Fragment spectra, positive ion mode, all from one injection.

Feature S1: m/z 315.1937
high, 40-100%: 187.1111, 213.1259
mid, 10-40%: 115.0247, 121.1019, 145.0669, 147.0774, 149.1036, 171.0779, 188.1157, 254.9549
Tentatively CC(C)c1ccc2c(c1)C(=O)CC1C(C)(C(=O)O)CCCC21C or a related isomer (C20H26O3, [M+H]+). Much of the strong signal is not assigned to this ion. Eluted at 6.3 min.

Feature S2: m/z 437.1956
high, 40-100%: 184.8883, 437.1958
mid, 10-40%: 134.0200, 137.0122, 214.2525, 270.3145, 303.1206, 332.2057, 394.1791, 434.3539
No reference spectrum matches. No confident formula. Eluted at 9.5 min.

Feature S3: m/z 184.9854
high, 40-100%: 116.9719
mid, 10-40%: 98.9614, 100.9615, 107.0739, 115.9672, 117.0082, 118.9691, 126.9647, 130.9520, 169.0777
Reads as inorganic or metal-containing ion. Eluted at 13.1 min.

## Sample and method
Instrument: maXis
Study design: Fecal metabolomics of young male mice given human milk oligosaccharides or related oligosaccharides (2FL, 3SL, 6SL, GOS, pooled HMO) in drinking water. Feces were sampled before, during and after treatment to follow the metabolic effect over time.
This injection: run type: blank; method: C18 reverse phase, positive ESI LC-MS/MS
Tags: Metabolomics
MassIVE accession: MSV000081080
